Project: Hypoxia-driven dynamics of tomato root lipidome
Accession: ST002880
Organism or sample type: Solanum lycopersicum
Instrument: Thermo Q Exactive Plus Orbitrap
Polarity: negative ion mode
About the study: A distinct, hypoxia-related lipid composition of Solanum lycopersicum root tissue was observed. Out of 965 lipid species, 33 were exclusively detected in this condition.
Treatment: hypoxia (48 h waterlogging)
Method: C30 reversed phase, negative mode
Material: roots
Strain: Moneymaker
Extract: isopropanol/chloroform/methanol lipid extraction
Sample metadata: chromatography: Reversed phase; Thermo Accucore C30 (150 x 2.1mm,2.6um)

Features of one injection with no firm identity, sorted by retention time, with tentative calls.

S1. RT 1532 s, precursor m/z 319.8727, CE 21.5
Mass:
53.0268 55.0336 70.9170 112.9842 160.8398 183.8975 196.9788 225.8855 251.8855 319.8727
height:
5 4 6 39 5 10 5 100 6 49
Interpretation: Reads as inorganic or metal-containing ion. Estimated probability 0.80.

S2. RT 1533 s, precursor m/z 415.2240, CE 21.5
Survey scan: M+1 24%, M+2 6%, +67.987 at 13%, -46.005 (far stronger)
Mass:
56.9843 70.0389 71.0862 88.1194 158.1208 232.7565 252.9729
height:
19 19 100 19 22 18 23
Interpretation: Tentative formulas, best first: C23H31N2O5- (score 0.22, explains 27%). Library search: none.

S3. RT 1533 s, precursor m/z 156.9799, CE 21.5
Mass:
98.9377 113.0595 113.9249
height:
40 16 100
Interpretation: Reads as inorganic or metal-containing ion. Estimated probability 0.80.

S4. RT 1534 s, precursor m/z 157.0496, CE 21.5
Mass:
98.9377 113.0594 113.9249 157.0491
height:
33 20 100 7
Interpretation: Reads as inorganic or metal-containing ion. Estimated probability 0.80. The spectrum may be mixed.

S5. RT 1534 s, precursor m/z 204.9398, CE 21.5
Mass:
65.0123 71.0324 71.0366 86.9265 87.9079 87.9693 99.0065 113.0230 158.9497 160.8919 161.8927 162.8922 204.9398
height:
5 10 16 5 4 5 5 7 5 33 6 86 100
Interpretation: Reads as inorganic or metal-containing ion. A better scan would help confirm this. Estimated probability 0.78.

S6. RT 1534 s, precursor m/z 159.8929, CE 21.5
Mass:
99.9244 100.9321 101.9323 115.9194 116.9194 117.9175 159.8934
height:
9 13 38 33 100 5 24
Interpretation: Reads as inorganic or metal-containing ion. Estimated probability 0.80. The spectrum may be mixed.

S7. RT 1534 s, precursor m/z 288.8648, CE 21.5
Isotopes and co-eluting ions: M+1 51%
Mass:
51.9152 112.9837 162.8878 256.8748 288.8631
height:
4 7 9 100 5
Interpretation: Reads as inorganic or metal-containing ion. A better scan would help confirm this. Estimated probability 0.78.

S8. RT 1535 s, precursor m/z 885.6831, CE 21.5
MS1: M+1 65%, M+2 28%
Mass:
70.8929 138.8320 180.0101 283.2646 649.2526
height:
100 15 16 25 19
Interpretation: Ion formula probably C54H93O9-. A better scan would help confirm this. Some main peaks are unassigned, so the spectrum may be mixed.

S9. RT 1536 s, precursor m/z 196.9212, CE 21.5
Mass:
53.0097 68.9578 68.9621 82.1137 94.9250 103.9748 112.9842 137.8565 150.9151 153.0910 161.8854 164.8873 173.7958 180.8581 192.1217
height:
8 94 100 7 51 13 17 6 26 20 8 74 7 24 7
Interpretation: Reads as inorganic or metal-containing ion. Estimated probability 0.80. The spectrum may be mixed.

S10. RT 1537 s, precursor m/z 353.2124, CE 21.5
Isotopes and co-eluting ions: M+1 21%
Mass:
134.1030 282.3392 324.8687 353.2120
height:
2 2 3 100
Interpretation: Ion formula probably C23H29O3-. A better scan would help confirm this.

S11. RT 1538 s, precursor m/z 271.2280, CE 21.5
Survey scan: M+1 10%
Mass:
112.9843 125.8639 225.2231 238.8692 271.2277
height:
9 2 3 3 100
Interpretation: Ion formula probably C16H31O3-.

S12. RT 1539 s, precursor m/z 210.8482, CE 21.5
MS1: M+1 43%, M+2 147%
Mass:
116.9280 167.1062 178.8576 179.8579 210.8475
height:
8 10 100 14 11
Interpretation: Reads as inorganic or metal-containing ion. Estimated probability 0.80.

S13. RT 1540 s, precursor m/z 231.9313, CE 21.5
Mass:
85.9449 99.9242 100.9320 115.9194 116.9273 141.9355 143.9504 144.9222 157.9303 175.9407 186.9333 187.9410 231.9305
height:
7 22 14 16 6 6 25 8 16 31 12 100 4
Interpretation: Reads as inorganic or metal-containing ion. Estimated probability 0.80.

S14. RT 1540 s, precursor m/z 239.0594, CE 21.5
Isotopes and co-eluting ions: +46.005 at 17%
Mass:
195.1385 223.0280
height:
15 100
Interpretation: Tentative formulas, best first: C8H15O6S- (score 0.57, explains 49%); C11H12ClN2O2- (score 0.15, explains 44%). If right, neutral C8H16O6S, [M-H]-. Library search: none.

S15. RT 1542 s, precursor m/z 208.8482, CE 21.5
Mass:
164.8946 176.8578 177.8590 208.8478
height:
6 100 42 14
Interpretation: Reads as inorganic or metal-containing ion. Estimated probability 0.80.

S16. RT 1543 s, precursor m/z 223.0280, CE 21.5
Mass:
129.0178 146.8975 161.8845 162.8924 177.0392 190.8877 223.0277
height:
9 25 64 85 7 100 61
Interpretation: Reads as inorganic or metal-containing ion. Estimated probability 0.80. The spectrum may be mixed.

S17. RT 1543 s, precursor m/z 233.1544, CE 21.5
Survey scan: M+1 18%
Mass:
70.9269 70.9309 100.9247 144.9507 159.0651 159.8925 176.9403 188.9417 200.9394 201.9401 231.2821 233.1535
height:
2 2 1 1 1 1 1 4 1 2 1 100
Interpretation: Reads as inorganic or metal-containing ion. A better scan would help confirm this. Estimated probability 0.78.

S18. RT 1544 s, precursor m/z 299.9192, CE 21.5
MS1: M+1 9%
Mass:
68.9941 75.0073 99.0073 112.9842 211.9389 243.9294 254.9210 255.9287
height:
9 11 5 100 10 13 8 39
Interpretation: Reads as inorganic or metal-containing ion. Estimated probability 0.80.

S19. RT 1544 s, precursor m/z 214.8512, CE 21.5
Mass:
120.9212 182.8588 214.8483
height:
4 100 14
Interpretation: Reads as inorganic or metal-containing ion. A better scan would help confirm this. Estimated probability 0.78. The spectrum may be mixed.

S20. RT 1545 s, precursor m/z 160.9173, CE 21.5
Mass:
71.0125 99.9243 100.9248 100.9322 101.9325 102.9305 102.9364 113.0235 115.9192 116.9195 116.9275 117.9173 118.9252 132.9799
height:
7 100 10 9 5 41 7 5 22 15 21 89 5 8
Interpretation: Reads as inorganic or metal-containing ion. Estimated probability 0.80. The spectrum may be mixed.

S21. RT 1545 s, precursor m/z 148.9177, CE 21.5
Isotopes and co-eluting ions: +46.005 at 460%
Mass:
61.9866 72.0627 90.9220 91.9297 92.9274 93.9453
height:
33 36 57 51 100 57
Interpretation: Reads as inorganic or metal-containing ion. Estimated probability 0.80.

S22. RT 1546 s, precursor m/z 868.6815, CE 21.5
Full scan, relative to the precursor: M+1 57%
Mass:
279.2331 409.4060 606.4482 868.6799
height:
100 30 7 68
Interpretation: Ion formula probably C50H95NO8P-.
Assigned peaks: 279.2331 = C18H31O2- | 409.4060 = C27H53O2- | 868.6799 = precursor
